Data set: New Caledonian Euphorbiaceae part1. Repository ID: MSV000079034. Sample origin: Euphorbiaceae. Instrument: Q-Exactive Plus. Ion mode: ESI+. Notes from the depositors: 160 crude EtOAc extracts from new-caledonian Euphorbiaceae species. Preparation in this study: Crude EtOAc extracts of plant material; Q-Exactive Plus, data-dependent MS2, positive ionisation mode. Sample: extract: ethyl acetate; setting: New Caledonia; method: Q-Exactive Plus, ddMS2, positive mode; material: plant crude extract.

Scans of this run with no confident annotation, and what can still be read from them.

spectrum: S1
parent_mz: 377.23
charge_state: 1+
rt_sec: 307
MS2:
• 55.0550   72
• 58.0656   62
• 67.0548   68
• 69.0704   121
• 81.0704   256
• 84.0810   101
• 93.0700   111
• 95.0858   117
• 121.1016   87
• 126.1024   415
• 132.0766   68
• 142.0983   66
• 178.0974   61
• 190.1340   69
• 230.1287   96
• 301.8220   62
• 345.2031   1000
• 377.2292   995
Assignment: Small ions: 121.1016 C9H13+, 95.0858 C7H11+, 93.0700 C7H9+, 84.0810 C5H10N+, 81.0704 C6H9+, 69.0704 C5H9+, 67.0548 C5H7+, 58.0656 C3H8N+.

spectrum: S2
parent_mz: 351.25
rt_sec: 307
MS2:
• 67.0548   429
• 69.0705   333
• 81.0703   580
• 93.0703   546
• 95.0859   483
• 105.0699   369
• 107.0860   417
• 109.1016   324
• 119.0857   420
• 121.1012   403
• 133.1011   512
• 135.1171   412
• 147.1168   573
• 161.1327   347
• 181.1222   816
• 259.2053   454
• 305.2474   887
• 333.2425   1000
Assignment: Small ions: 147.1168 C11H15+, 135.1171 C10H15+, 133.1011 C10H13+, 121.1012 C9H13+, 119.0857 C9H11+, 109.1016 C8H13+, 107.0860 C8H11+, 105.0699 C8H9+, 95.0859 C7H11+, 93.0703 C7H9+, 81.0703 C6H9+, 69.0705 C5H9+, 67.0548 C5H7+.

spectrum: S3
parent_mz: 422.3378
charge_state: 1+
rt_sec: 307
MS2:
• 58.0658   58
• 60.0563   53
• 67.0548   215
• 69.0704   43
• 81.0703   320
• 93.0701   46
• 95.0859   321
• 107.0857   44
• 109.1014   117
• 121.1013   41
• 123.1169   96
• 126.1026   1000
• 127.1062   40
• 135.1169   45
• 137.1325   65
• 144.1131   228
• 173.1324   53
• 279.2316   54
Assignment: Small ions: 173.1324 C13H17+, 144.1131 C6H14N3O+, 137.1325 C10H17+, 123.1169 C9H15+, 109.1014 C8H13+, 95.0859 C7H11+, 81.0703 C6H9+, 67.0548 C5H7+, 58.0658 C3H8N+.

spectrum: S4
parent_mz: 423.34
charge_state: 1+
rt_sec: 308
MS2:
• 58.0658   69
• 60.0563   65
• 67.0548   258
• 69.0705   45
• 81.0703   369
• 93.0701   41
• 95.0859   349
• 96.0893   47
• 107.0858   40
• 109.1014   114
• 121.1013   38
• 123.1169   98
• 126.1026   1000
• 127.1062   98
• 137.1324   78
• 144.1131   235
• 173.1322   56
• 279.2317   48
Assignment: Small ions: 173.1322 C13H17+, 144.1131 C6H14N3O+, 137.1324 C10H17+, 123.1169 C9H15+, 109.1014 C8H13+, 95.0859 C7H11+, 81.0703 C6H9+, 67.0548 C5H7+, 58.0658 C3H8N+.

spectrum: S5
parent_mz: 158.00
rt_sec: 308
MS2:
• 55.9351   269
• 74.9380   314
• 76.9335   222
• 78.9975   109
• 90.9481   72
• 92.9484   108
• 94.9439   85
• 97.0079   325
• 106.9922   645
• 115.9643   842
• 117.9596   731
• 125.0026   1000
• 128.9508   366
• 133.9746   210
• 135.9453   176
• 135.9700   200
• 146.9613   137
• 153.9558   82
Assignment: Reads as inorganic or metal-containing ion. This scan alone may not settle the call. Confidence 0.78.

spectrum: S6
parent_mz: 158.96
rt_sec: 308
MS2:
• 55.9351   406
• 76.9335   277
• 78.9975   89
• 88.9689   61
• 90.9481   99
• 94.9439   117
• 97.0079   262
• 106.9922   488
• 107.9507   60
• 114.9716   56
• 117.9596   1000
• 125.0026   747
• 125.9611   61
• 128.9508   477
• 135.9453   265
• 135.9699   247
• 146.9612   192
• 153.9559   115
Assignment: Probably not a sample metabolite as such: calcium adduct ion, CaC4H2NO2Na+. Confidence 0.69.

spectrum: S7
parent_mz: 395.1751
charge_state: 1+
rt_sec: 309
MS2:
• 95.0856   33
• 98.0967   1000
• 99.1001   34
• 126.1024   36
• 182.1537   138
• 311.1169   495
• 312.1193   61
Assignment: Small ions: 98.0967 C6H12N+.

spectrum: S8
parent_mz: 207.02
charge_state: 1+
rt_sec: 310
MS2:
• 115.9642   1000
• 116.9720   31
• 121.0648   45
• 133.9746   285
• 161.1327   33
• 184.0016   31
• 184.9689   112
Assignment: Reads as inorganic or metal-containing ion. Confidence 0.80.

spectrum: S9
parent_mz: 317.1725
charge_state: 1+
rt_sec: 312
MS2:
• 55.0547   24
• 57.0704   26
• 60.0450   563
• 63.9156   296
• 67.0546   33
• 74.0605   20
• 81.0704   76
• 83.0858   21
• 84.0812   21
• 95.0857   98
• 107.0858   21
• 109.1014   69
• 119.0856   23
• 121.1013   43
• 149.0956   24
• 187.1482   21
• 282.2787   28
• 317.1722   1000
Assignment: Small ions: 121.1013 C9H13+, 109.1014 C8H13+, 95.0857 C7H11+, 81.0704 C6H9+, 67.0546 C5H7+, 60.0450 C2H6NO+.

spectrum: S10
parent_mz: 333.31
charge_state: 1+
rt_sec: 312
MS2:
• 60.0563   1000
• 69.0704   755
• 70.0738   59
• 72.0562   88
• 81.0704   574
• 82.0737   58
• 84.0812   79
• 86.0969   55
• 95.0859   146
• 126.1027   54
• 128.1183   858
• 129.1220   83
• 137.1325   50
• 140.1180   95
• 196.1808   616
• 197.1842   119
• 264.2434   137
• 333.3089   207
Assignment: Small ions: 128.1183 C6H14N3+, 95.0859 C7H11+, 86.0969 C5H12N+, 84.0812 C5H10N+, 81.0704 C6H9+, 69.0704 C5H9+.

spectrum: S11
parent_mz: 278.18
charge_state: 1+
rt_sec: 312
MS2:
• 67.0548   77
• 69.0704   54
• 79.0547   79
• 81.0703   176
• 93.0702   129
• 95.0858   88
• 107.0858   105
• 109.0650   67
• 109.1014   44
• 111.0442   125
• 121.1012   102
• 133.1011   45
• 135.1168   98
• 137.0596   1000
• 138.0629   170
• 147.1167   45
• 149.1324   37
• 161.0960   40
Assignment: Small ions: 69.0704 C5H9+, 67.0548 C5H7+.

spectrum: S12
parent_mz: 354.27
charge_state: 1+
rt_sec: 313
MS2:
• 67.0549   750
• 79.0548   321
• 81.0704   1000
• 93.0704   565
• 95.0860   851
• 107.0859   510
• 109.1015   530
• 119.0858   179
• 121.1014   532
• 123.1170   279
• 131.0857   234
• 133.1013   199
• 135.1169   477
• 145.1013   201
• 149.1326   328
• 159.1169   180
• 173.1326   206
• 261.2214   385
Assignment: Small ions: 149.1326 C11H17+, 145.1013 C11H13+, 135.1169 C10H15+, 133.1013 C10H13+, 131.0857 C10H11+, 123.1170 C9H15+, 121.1014 C9H13+, 119.0858 C9H11+, 109.1015 C8H13+, 107.0859 C8H11+, 95.0860 C7H11+, 93.0704 C7H9+, 81.0704 C6H9+, 79.0548 C6H7+, 67.0549 C5H7+.

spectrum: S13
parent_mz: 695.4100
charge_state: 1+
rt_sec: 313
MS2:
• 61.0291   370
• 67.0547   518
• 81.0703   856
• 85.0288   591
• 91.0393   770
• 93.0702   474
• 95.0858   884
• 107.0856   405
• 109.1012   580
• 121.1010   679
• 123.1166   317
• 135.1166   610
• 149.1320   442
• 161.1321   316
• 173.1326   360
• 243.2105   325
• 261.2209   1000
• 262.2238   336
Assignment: Small ions: 173.1326 C13H17+, 161.1321 C12H17+, 135.1166 C10H15+, 123.1166 C9H15+, 121.1010 C9H13+, 109.1012 C8H13+, 107.0856 C8H11+, 95.0858 C7H11+, 93.0702 C7H9+, 91.0393 C3H7O3+, 85.0288 C4H5O2+, 81.0703 C6H9+, 67.0547 C5H7+, 61.0291 C2H5O2+.

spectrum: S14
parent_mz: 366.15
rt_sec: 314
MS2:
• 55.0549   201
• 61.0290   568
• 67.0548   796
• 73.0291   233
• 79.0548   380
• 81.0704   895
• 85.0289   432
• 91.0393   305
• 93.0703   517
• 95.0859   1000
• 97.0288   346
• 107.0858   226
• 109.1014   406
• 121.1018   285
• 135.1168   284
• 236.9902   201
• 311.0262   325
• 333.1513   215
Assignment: Small ions: 135.1168 C10H15+, 121.1018 C9H13+, 109.1014 C8H13+, 107.0858 C8H11+, 97.0288 C5H5O2+, 95.0859 C7H11+, 93.0703 C7H9+, 91.0393 C3H7O3+, 85.0289 C4H5O2+, 81.0704 C6H9+, 79.0548 C6H7+, 73.0291 C3H5O2+, 67.0548 C5H7+, 61.0290 C2H5O2+, 55.0549 C4H7+.

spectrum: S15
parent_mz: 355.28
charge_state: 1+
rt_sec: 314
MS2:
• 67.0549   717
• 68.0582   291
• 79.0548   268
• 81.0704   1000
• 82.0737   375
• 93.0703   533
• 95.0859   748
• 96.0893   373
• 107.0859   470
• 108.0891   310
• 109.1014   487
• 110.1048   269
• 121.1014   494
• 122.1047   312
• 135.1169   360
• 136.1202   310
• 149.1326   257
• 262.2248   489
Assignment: Small ions: 149.1326 C11H17+, 135.1169 C10H15+, 121.1014 C9H13+, 109.1014 C8H13+, 107.0859 C8H11+, 95.0859 C7H11+, 93.0703 C7H9+, 81.0704 C6H9+, 79.0548 C6H7+, 67.0549 C5H7+.

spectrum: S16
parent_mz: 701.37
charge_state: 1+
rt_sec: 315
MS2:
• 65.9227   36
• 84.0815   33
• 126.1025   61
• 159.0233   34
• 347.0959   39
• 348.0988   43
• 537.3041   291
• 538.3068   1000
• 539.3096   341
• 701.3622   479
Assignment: No confident match or formula.

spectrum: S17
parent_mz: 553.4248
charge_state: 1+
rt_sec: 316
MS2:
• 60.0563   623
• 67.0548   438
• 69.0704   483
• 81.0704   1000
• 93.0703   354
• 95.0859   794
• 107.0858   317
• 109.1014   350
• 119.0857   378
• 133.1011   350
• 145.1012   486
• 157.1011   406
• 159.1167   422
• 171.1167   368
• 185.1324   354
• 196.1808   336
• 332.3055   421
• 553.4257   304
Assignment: Small ions: 171.1167 C13H15+, 159.1167 C12H15+, 157.1011 C12H13+, 145.1012 C11H13+, 133.1011 C10H13+, 119.0857 C9H11+, 109.1014 C8H13+, 107.0858 C8H11+, 95.0859 C7H11+, 93.0703 C7H9+, 81.0704 C6H9+, 69.0704 C5H9+, 67.0548 C5H7+.

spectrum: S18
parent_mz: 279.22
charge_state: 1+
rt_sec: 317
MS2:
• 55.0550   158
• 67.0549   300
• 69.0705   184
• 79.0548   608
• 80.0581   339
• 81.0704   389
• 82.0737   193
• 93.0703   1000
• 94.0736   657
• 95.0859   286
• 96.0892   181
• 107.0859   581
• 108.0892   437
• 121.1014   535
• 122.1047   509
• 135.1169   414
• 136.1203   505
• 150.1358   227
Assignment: Small ions: 79.0548 C6H7+, 69.0705 C5H9+, 67.0549 C5H7+.

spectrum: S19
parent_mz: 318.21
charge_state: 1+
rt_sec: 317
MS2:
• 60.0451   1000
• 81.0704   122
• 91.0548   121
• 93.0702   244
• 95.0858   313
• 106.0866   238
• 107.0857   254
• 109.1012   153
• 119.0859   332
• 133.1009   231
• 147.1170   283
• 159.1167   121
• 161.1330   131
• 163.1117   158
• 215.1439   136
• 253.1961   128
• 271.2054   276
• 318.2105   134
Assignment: Small ions: 109.1012 C8H13+, 107.0857 C8H11+, 106.0866 C4H12NO2+, 95.0858 C7H11+, 93.0702 C7H9+, 91.0548 C7H7+, 81.0704 C6H9+.

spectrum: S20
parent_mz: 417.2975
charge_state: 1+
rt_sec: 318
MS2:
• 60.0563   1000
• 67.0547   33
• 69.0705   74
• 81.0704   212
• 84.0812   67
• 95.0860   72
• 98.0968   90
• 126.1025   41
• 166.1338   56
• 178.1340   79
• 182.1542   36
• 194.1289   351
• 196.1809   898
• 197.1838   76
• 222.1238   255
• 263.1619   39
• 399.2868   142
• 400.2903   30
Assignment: Small ions: 166.1338 C9H16N3+, 98.0968 C6H12N+, 95.0860 C7H11+, 84.0812 C5H10N+, 81.0704 C6H9+, 69.0705 C5H9+.

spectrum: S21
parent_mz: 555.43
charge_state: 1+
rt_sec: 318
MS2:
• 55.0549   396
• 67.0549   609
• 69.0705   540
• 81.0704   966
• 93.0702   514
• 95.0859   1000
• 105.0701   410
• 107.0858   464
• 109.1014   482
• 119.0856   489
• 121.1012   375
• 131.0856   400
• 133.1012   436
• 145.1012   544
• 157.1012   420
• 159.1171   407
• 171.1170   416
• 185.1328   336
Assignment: Small ions: 171.1170 C13H15+, 159.1171 C12H15+, 157.1012 C12H13+, 145.1012 C11H13+, 133.1012 C10H13+, 131.0856 C10H11+, 121.1012 C9H13+, 119.0856 C9H11+, 109.1014 C8H13+, 107.0858 C8H11+, 105.0701 C8H9+, 95.0859 C7H11+, 93.0702 C7H9+, 81.0704 C6H9+, 69.0705 C5H9+, 67.0549 C5H7+.

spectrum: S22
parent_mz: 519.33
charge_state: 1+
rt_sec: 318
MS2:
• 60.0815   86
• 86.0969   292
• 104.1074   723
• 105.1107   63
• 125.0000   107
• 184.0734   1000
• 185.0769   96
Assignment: Small ions: 104.1074 C5H14NO+, 86.0969 C5H12N+. Possible markers: 104.1074 (choline).

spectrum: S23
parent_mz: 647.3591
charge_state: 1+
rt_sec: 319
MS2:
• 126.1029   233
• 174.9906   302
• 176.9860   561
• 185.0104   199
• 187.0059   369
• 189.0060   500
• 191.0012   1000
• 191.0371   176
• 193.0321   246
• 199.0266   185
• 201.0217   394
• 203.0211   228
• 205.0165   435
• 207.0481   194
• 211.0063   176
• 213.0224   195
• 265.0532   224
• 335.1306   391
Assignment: No annotation.

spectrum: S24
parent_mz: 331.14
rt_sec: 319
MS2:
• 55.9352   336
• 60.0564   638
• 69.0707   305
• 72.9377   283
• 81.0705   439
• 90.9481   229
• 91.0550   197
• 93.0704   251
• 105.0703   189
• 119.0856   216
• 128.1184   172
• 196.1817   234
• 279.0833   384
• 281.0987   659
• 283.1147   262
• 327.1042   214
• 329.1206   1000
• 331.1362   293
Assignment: Small ions: 128.1184 C6H14N3+, 119.0856 C9H11+, 105.0703 C8H9+, 93.0704 C7H9+, 91.0550 C7H7+, 81.0705 C6H9+. Possible markers: 91.0550 (benzyl or tropylium).

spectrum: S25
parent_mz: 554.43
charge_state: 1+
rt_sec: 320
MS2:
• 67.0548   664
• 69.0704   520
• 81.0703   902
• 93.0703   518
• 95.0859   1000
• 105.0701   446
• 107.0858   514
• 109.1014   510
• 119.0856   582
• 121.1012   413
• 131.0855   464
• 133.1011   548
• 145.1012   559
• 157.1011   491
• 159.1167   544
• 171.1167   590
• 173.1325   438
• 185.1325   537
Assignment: Small ions: 173.1325 C13H17+, 171.1167 C13H15+, 159.1167 C12H15+, 157.1011 C12H13+, 145.1012 C11H13+, 133.1011 C10H13+, 131.0855 C10H11+, 121.1012 C9H13+, 119.0856 C9H11+, 109.1014 C8H13+, 107.0858 C8H11+, 105.0701 C8H9+, 95.0859 C7H11+, 93.0703 C7H9+, 81.0703 C6H9+, 69.0704 C5H9+, 67.0548 C5H7+.
